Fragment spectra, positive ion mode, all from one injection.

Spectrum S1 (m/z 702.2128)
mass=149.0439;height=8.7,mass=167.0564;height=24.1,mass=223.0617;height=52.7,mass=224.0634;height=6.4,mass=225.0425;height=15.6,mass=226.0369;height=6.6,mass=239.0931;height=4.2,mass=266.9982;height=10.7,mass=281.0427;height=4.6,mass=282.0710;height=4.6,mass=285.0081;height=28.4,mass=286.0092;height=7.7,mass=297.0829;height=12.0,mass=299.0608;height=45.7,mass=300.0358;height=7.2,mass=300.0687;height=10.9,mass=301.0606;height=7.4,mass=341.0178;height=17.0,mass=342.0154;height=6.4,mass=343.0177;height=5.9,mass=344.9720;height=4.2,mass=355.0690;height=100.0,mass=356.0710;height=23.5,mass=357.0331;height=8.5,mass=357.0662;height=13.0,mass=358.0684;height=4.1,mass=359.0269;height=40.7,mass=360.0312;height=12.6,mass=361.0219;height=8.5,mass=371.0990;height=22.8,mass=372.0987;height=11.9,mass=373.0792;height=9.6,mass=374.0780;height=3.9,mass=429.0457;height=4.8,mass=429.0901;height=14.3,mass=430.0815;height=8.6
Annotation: Reads as siloxane background ion. Retention time: 9.7 min.

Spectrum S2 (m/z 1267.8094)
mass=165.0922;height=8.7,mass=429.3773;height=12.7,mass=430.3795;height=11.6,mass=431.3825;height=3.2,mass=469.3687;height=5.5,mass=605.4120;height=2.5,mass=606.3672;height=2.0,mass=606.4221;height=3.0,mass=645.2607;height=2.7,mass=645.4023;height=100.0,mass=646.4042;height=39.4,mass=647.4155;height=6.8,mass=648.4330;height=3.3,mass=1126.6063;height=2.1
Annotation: Tentative composition C70H116NaO18+. Much of the strong signal is not assigned to this ion. Retention time: 7.5 min.

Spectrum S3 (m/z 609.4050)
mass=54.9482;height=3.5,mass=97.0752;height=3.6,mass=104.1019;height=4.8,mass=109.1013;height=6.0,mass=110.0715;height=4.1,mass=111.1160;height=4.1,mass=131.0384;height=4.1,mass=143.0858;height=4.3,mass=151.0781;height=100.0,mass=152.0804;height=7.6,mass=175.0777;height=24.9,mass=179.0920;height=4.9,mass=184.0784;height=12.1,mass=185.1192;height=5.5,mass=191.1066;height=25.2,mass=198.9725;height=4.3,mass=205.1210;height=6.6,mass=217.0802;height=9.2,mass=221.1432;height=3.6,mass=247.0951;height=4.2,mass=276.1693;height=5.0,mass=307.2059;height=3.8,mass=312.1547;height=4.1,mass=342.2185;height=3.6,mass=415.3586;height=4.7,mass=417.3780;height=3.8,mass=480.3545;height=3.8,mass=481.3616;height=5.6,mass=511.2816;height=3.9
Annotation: Tentative composition C34H57O9+. This scan alone may not settle the call. Much of the strong signal is not assigned to this ion. Retention time: 7.4 min.

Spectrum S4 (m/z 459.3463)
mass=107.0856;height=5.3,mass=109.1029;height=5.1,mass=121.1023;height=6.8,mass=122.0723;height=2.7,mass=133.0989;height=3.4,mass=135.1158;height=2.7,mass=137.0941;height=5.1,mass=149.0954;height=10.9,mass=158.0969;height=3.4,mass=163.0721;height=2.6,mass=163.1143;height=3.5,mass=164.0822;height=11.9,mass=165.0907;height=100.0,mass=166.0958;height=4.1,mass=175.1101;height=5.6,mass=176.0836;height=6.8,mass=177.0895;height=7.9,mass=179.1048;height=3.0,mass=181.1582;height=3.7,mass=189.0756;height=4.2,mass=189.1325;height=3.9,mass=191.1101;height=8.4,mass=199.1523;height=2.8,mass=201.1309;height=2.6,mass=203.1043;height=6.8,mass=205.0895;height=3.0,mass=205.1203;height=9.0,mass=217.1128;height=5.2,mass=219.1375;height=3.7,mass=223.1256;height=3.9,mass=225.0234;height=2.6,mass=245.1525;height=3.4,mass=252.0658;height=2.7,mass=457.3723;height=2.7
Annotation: Tentative composition C29H47O4+. Likely class: Prenol lipids. Retention time: 8.9 min.
Fragment ions: 205.1203 C13H17O2+ | 177.0895 C11H13O2+ | 175.1101 C12H15O+ | 165.0907 C10H13O2+ | 149.0954 C10H13O+ | 121.1023 C9H13+ | 109.1029 C8H13+ | 107.0856 C8H11+

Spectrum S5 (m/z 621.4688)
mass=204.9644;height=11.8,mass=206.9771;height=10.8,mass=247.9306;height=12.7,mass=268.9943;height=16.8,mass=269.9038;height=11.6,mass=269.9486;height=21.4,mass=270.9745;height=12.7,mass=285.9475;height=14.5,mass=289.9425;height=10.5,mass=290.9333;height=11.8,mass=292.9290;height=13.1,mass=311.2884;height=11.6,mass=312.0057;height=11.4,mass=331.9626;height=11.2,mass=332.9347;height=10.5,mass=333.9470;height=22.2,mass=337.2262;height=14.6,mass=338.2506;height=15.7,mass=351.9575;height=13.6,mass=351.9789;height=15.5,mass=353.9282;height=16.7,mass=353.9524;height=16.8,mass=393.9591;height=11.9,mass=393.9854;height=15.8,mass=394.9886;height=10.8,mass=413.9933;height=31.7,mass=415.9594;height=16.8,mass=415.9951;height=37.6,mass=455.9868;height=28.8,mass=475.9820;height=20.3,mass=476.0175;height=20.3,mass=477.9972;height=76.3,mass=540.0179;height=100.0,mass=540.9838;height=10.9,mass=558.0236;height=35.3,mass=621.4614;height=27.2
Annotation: Ion formula C35H66NaO7+; adduct and structure open. This ion alone may not settle the call. Much of the strong signal is not assigned to this ion. Retention time: 8.4 min.

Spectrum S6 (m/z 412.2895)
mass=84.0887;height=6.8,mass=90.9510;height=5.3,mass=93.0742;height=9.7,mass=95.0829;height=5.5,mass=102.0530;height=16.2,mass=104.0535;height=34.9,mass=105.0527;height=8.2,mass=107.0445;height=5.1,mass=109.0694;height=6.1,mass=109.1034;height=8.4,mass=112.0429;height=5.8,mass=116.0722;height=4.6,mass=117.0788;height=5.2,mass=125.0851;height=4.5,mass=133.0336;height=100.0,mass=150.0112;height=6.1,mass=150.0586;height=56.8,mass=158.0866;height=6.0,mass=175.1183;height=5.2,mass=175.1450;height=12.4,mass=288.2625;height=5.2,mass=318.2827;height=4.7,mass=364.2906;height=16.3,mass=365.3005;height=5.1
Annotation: Tentative composition C23H42NO3S+. This scan alone may not settle the call. Much of the strong signal is not assigned to this ion. Retention time: 7.9 min.

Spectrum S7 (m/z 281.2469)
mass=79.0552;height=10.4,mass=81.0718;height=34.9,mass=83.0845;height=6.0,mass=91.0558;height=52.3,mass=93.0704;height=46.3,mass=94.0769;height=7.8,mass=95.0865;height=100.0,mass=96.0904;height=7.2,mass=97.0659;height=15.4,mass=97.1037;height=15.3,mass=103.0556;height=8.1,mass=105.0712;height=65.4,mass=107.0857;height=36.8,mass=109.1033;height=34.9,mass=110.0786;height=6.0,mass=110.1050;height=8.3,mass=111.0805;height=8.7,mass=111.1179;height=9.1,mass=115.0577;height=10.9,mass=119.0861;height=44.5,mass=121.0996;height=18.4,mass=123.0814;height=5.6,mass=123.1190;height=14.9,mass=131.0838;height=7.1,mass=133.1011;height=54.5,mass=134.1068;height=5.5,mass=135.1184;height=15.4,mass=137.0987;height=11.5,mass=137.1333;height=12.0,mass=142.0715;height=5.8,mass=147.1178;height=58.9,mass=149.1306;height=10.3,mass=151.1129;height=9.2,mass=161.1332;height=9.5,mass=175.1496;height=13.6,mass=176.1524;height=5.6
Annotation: Tentatively the lipid FA 18:1;O (C18H34O3, [M+H-H2O]+). Retention time: 8.3 min.
Fragment ions: 151.1129 C10H15O+ | 147.1178 C11H15+ | 137.1333 C10H17+ | 135.1184 C10H15+ | 133.1011 C10H13+ | 123.0814 C8H11O+ | 121.0996 C9H13+ | 119.0861 C9H11+ | 111.1179 C8H15+ | 111.0805 C7H11O+ | 107.0857 C8H11+ | 105.0712 C8H9+ | 103.0556 C8H7+ | 97.0659 C6H9O+ | 95.0865 C7H11+ | 93.0704 C7H9+ | 91.0558 C7H7+ | 83.0845 C6H11+ | 79.0552 C6H7+

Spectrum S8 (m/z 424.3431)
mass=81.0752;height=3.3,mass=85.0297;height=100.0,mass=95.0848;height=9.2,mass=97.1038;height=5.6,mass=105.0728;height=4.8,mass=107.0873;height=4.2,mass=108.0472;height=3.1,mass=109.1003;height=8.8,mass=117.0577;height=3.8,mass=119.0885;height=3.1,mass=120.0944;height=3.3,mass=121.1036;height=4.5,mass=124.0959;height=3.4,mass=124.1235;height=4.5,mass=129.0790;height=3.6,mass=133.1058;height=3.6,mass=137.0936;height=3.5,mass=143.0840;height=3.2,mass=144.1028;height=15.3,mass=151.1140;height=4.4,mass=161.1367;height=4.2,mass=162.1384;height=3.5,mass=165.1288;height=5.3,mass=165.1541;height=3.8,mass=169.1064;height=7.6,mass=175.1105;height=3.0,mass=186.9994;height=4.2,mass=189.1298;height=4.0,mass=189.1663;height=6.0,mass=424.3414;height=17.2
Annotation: Ion formula C25H46NO4+; adduct and structure open. Likely class: Fatty Acyls. This scan alone may not settle the call. Retention time: 8.1 min.
Fragment ions: 424.3414 precursor | 165.1288 C11H17O+ | 144.1028 C7H14NO2+ | 109.1003 C8H13+ | 95.0848 C7H11+ | 85.0297 C4H5O2+

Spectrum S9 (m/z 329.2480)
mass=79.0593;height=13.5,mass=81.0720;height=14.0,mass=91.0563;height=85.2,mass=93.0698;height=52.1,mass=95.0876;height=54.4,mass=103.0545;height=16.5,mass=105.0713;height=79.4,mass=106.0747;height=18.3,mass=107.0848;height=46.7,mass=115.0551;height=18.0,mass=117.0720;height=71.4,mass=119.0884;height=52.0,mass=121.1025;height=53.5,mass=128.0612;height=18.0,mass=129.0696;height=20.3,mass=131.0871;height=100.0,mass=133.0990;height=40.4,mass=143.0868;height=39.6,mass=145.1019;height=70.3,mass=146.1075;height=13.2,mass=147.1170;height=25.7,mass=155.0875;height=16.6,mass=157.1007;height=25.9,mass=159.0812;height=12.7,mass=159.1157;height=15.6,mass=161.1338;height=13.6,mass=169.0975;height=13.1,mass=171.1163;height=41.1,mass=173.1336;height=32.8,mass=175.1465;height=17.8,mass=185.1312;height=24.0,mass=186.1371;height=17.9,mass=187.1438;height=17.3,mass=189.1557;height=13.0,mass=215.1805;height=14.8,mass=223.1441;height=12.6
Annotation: Tentatively the lipid FA 22:6 (C22H32O2, [M+H]+). Retention time: 8.1 min.
Fragment ions: 215.1805 C16H23+ | 185.1312 C14H17+ | 175.1465 C13H19+ | 173.1336 C13H17+ | 171.1163 C13H15+ | 161.1338 C12H17+ | 159.1157 C12H15+ | 159.0812 C11H11O+ | 157.1007 C12H13+ | 147.1170 C11H15+ | 145.1019 C11H13+ | 143.0868 C11H11+ | 131.0871 C10H11+ | 129.0696 C10H9+ | 121.1025 C9H13+ | 115.0551 C9H7+ | 107.0848 C8H11+ | 105.0713 C8H9+ | 103.0545 C8H7+ | 93.0698 C7H9+

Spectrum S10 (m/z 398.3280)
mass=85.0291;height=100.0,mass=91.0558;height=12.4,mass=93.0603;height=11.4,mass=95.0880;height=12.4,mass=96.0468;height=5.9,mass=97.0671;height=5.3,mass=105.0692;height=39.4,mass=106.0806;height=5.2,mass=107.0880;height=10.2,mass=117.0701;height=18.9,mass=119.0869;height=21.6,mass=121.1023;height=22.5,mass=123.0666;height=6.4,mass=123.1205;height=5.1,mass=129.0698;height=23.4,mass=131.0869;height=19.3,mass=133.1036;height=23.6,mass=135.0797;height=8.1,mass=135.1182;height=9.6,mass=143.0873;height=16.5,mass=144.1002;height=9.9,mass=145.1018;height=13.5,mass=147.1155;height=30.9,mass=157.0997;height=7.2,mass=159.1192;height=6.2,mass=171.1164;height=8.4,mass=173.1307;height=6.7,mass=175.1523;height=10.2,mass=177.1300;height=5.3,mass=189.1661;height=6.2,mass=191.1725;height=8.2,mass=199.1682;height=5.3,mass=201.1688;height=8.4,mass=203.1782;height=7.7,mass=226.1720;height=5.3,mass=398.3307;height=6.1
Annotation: By mass alone: 145.1018 C11H13+, 135.1182 C10H15+, 121.1023 C9H13+, 117.0701 C9H9+, 85.0291 C4H5O2+. Candidate ion formulas, none certain: C23H44NO4+ (score 0.40, explains 67%). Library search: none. Retention time: 7.8 min.

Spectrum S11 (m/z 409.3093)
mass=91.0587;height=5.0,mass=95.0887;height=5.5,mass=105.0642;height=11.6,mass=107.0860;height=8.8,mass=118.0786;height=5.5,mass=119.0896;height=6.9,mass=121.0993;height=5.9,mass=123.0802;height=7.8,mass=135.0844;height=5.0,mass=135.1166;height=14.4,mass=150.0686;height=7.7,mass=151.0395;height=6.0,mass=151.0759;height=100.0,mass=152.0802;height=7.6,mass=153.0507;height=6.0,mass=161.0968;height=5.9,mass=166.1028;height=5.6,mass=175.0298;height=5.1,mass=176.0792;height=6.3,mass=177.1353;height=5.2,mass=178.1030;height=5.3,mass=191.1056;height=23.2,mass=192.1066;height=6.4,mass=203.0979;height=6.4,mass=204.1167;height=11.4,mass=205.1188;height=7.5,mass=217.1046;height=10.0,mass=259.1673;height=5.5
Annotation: Ion formula C28H41O2+; adduct and structure open. Likely class: Prenol lipids. This scan alone may not settle the call. Retention time: 9.6 min.
Fragment ions: 259.1673 C17H23O2+ | 191.1056 C12H15O2+ | 161.0968 C11H13O+ | 151.0759 C9H11O2+ | 135.1166 C10H15+ | 123.0802 C8H11O+ | 107.0860 C8H11+
Candidates for C28H42O3 [M+H-H2O]+, with the chance of each: 0.11 13'-Hydroxy-gamma-tocotrienol, CC(=CCCC(C)=CCCC(C)=CCCC1(C)CCc2cc(O)c(C)c(C)c2O1)CO | 0.89 other

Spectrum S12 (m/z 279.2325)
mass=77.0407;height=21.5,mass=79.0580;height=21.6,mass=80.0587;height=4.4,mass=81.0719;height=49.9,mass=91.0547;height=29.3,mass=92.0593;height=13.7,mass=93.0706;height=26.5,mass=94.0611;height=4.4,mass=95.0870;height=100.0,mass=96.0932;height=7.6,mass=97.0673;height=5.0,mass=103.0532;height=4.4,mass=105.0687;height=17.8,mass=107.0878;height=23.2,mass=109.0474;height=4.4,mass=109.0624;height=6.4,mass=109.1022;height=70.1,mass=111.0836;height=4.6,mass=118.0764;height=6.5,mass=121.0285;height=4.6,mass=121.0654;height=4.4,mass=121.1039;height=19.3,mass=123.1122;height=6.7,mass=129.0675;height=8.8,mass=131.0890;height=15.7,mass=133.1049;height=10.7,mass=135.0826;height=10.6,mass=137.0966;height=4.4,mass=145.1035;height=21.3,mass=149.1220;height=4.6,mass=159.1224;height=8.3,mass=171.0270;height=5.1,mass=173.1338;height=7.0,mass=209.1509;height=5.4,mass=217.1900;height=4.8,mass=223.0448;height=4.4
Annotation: Ion formula C18H31O2+; adduct and structure open. This scan alone may not settle the call. Retention time: 7.9 min.
Fragment ions: 137.0966 C9H13O+ | 121.0654 C8H9O+ | 109.1022 C8H13+ | 105.0687 C8H9+ | 103.0532 C8H7+ | 95.0870 C7H11+ | 93.0706 C7H9+ | 91.0547 C7H7+

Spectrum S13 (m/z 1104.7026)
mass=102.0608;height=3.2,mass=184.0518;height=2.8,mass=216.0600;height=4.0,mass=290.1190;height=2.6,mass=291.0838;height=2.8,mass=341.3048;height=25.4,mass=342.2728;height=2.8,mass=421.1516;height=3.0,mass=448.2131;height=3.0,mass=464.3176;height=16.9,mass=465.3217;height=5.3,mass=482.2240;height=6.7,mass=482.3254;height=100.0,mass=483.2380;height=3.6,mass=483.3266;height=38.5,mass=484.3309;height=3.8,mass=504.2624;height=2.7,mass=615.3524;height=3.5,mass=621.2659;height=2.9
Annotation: Tentatively the lipid LPC 20:4 (C28H50NO7P, [2M+NH4]+). This ion alone may not settle the call. Retention time: 7.2 min.

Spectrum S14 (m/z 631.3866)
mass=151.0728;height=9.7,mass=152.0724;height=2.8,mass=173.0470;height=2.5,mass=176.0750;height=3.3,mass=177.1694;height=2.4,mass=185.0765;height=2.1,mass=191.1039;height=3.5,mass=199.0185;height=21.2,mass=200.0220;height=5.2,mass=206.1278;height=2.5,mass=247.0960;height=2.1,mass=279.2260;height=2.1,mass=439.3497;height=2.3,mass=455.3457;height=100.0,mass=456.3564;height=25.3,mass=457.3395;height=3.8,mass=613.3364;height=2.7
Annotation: Tentative composition C34H56NaO9+. This scan alone may not settle the call. Retention time: 7.3 min.
Fragment ions: 455.3457 C28H48NaO3+ | 151.0728 C7H12NaO2+

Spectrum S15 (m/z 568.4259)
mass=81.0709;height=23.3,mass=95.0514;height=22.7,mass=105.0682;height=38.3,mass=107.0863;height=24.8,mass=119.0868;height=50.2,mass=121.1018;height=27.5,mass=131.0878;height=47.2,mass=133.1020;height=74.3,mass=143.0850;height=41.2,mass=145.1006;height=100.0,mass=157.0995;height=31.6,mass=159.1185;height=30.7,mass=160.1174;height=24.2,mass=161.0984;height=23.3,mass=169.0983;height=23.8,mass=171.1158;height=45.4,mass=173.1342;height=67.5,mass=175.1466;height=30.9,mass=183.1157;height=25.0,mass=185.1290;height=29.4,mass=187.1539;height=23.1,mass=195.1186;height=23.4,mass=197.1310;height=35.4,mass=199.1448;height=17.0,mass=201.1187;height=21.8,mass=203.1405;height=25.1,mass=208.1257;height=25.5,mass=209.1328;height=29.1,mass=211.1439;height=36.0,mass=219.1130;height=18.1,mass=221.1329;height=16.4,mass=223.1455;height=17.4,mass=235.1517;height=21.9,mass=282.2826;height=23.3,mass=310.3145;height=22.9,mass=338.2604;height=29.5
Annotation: By mass alone: 133.1020 C10H13+, 121.1018 C9H13+, 107.0863 C8H11+, 81.0709 C6H9+. No formula scored well. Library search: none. Retention time: 9.5 min.

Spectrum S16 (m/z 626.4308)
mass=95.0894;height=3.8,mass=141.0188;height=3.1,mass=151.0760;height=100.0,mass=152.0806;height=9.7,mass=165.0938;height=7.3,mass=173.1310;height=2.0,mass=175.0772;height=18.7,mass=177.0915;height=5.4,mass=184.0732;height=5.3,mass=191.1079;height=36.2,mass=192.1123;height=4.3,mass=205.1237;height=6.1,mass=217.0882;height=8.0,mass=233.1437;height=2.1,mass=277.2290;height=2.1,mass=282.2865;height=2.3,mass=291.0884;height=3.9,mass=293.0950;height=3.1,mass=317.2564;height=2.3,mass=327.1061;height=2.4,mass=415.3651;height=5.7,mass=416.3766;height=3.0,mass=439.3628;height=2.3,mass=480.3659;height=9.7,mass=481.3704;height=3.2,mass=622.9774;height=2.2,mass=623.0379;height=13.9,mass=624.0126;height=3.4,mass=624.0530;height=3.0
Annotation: Ion C34H60NO9+, likely [M+NH4]+ of C34H56O9; structure open. Likely class: Prenol lipids. This scan alone may not settle the call. Retention time: 7.3 min.
Fragment ions: 205.1237 C13H17O2+ | 191.1079 C12H15O2+ | 177.0915 C11H13O2+ | 175.0772 C11H11O2+ | 151.0760 C9H11O2+

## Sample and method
Organism: Mus musculus
Instrument: maXis
Sample: background: antibiotic treated (ampicillin, vancomycin, neomycin, metronidazole); method: C18 reverse phase, ESI positive, maXis Impact HD; material: ileum; treatment: vehicle gavage; extract: methanol-water (7:3); health: healthy
Dataset: Antibiotic Mice All Tissue
